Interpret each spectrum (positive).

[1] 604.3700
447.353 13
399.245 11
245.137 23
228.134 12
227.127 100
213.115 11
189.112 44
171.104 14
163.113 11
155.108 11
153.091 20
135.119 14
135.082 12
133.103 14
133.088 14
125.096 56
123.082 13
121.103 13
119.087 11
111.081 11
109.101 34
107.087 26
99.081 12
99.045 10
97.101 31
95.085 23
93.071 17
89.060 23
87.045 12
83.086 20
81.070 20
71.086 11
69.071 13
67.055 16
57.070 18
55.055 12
Ion formula probably C30H54NO11+. RT = 5.1 min.
Annotated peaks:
55.055: C4H7+
57.070: C4H9+
67.055: C5H7+
69.071: C5H9+
71.086: C5H11+
81.070: C6H9+
83.086: C6H11+
87.045: C4H7O2+
89.060: C4H9O2+
93.071: C7H9+
95.085: C7H11+
97.101: C7H13+
99.045: C5H7O2+
99.081: C6H11O+
107.087: C8H11+
109.101: C8H13+
111.081: C7H11O+
121.103: C9H13+
123.082: C8H11O+
125.096: C8H13O+
135.082: C9H11O+
153.091: C9H13O2+
189.112: C9H17O4+
227.127: C12H19O4+
245.137: C12H21O5+

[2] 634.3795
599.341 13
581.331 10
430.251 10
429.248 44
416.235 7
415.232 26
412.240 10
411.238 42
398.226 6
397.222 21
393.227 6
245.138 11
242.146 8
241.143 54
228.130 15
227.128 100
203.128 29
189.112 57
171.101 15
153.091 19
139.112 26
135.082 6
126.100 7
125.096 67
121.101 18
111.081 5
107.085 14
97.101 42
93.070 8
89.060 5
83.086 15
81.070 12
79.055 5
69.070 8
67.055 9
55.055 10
Ion formula probably C31H56NO12+. RT = 4.9 min.
Annotated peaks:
55.055: C4H7+
67.055: C5H7+
69.070: C5H9+
79.055: C6H7+
81.070: C6H9+
83.086: C6H11+
89.060: C4H9O2+
93.070: C7H9+
97.101: C7H13+
107.085: C8H11+
111.081: C7H11O+
121.101: C9H13+
125.096: C8H13O+
139.112: C9H15O+
153.091: C9H13O2+
171.101: C9H15O3+
189.112: C9H17O4+
203.128: C10H19O4+
227.128: C12H19O4+
241.143: C13H21O4+
245.138: C12H21O5+
397.222: C21H33O7+
411.238: C22H35O7+
415.232: C21H35O8+
429.248: C22H37O8+
581.331: C31H49O10+ (loss of 2 H2O + NH3)
599.341: C31H51O11+ (loss of H2O + NH3)

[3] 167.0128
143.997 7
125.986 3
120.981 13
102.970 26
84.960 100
Reads as inorganic or metal-containing ion. Confidence 0.80. RT = 4.5 min

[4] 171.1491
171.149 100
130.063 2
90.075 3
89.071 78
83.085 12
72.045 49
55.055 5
Ion C9H19N2O+, likely [M+H]+ of C9H18N2O; structure open. Confidence 0.89. RT = 5.6 min.
Annotated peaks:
55.055: C4H7+ (loss of C5H12N2O)
72.045: C3H6NO+ (loss of C6H13N)
83.085: C6H11+ (loss of C3H8N2O)
89.071: C3H9N2O+ (loss of C6H10)
171.149: C9H19N2O+ (precursor)
Ranked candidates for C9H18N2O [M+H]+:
3-Cyclohexyl-1,1-dimethylurea, CN(C)C(=O)NC1CCCCC1 28%
none of these 72%

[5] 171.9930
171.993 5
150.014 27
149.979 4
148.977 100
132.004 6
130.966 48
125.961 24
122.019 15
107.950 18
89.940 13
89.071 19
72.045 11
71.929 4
Reads as inorganic or metal-containing ion. Confidence 0.80. RT = 4.7 min

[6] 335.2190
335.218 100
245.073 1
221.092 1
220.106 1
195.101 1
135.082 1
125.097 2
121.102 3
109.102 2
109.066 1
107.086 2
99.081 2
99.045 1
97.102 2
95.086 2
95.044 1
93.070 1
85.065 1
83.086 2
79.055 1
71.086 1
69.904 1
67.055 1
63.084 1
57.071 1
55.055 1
Composition C20H31O4+; not identified further. A better scan would help confirm this. Confidence 0.94. RT = 4.7 min.
Annotated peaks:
55.055: C4H7+
57.071: C4H9+
67.055: C5H7+
71.086: C5H11+
79.055: C6H7+
83.086: C6H11+
85.065: C5H9O+
93.070: C7H9+
95.086: C7H11+
97.102: C7H13+
99.045: C5H7O2+
99.081: C6H11O+
107.086: C8H11+
109.066: C7H9O+
109.102: C8H13+
121.102: C9H13+
125.097: C8H13O+
135.082: C9H11O+
195.101: C11H15O3+ (loss of C9H16O)
335.218: C20H31O4+ (precursor)

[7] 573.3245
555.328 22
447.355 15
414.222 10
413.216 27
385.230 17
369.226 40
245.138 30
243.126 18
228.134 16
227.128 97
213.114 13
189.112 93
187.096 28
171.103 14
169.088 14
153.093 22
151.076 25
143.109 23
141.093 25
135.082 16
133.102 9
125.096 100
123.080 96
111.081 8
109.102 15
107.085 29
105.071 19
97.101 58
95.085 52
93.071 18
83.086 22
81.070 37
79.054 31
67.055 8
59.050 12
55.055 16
Small ions: 133.102 C10H13+, 109.102 C8H13+, 107.085 C8H11+, 97.101 C7H13+, 95.085 C7H11+, 93.071 C7H9+, 83.086 C6H11+, 81.070 C6H9+, 79.054 C6H7+, 67.055 C5H7+, 59.050 C3H7O+, 55.055 C4H7+. Formula candidates: C29H49O11+ (score 0.14, explains 85%). RT = 4.6 min

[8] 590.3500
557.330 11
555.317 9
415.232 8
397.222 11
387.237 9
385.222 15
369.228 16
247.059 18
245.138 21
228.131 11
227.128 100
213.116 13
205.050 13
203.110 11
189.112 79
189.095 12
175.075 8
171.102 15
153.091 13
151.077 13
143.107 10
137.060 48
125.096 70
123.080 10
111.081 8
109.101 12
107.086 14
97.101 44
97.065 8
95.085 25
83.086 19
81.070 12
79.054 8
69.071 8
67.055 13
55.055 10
Ion formula probably C29H52NO11+. RT = 4.9 min.
Annotated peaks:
55.055: C4H7+
67.055: C5H7+
69.071: C5H9+
79.054: C6H7+
81.070: C6H9+
83.086: C6H11+
95.085: C7H11+
97.065: C6H9O+
97.101: C7H13+
107.086: C8H11+
109.101: C8H13+
111.081: C7H11O+
123.080: C8H11O+
125.096: C8H13O+
137.060: C8H9O2+
143.107: C8H15O2+
153.091: C9H13O2+
171.102: C9H15O3+
175.075: C11H11O2+
189.112: C9H17O4+
205.050: C11H9O4+
227.128: C12H19O4+
245.138: C12H21O5+
247.059: C13H11O5+
369.228: C20H33O6+
385.222: C20H33O7+
387.237: C20H35O7+
397.222: C21H33O7+ (loss of C8H19NO4)
415.232: C21H35O8+ (loss of C8H17NO3)
555.317: C29H47O10+ (loss of H2O + NH3)

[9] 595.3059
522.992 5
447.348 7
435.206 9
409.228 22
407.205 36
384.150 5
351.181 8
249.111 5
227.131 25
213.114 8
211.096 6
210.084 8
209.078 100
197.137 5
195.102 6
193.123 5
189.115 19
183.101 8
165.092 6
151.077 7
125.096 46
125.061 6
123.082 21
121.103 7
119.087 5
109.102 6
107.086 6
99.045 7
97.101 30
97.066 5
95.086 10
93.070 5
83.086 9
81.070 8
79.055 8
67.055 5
Ion formula probably C29H48NaO11+. RT = 4.6 min.
Annotated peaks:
67.055: C5H7+
79.055: C6H7+
81.070: C6H9+
83.086: C6H11+
93.070: C7H9+
95.086: C7H11+
97.066: C6H9O+
97.101: C7H13+
99.045: C5H7O2+
107.086: C8H11+
109.102: C8H13+
119.087: C9H11+
121.103: C9H13+
125.096: C8H13O+
165.092: C10H13O2+
183.101: C10H15O3+
193.123: C12H17O2+
195.102: C11H15O3+
209.078: C9H14NaO4+
211.096: C11H15O4+
351.181: C19H27O6+

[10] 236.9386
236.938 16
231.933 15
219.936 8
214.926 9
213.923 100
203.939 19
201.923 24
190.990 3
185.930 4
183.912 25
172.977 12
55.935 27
Reads as inorganic or metal-containing ion. Confidence 0.80. RT = 4.6 min

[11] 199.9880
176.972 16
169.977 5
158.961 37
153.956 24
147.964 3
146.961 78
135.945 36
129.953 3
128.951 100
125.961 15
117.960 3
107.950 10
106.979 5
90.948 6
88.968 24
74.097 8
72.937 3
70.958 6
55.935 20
Reads as inorganic or metal-containing ion. Confidence 0.80. RT = 4.9 min

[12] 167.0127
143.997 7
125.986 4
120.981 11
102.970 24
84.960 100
Reads as inorganic or metal-containing ion. Confidence 0.80. RT = 4.7 min

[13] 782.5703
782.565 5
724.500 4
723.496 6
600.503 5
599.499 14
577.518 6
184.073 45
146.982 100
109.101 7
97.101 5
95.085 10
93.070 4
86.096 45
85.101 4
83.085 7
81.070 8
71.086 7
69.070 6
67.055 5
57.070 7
Ion C42H82NNaO8P+, likely [M+Na]+ of C42H82NO8P; structure open. Confidence 0.73. RT = 5.6 min.
Annotated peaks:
57.070: C4H9+
67.055: C5H7+
69.070: C5H9+
71.086: C5H11+
81.070: C6H9+
83.085: C6H11+
86.096: C5H12N+
95.085: C7H11+
97.101: C7H13+
109.101: C8H13+
146.982: C2H5NaO4P+
723.496: C39H73NaO8P+ (loss of C3H9N)
782.565: C42H82NNaO8P+ (precursor)

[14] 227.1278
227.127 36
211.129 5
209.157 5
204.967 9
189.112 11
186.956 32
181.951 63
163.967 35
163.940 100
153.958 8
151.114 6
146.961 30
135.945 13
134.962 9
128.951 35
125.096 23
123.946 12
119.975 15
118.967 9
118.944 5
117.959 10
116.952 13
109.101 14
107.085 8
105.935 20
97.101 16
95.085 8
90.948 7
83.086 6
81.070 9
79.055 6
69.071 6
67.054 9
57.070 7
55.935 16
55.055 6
Composition C12H19O4+; not identified further. Possibly formed in the source. Some main peaks are unassigned, so the spectrum may be mixed. RT = 5.0 min

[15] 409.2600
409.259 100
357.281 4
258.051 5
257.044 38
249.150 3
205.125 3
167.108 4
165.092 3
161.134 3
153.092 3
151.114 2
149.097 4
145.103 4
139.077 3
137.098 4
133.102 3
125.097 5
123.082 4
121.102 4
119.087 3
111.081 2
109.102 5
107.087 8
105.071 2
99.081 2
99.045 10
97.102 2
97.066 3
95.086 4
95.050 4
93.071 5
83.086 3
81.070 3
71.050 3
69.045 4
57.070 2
Small ions: 149.097 C10H13O+, 133.102 C10H13+, 125.097 C8H13O+, 123.082 C8H11O+, 121.102 C9H13+, 111.081 C7H11O+, 109.102 C8H13+, 107.087 C8H11+, 105.071 C8H9+, 99.045 C5H7O2+, 97.102 C7H13+, 97.066 C6H9O+, 95.086 C7H11+, 93.071 C7H9+, 83.086 C6H11+, 81.070 C6H9+, 69.045 C3H5N2+, 57.070 C4H9+. RT = 4.6 min

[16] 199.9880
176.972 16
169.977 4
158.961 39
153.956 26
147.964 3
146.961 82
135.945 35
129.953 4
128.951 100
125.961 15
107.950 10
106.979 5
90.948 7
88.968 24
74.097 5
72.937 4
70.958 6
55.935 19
Reads as inorganic or metal-containing ion. Confidence 0.80. RT = 4.5 min

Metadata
Organism: Homo sapiens
MS platform: Q Exactive
Preparation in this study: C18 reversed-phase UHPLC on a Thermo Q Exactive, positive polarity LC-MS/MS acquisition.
Material: feces
Method: C18 RP-UHPLC, positive mode, Q Exactive
Title: ONR HumanStudy
Repository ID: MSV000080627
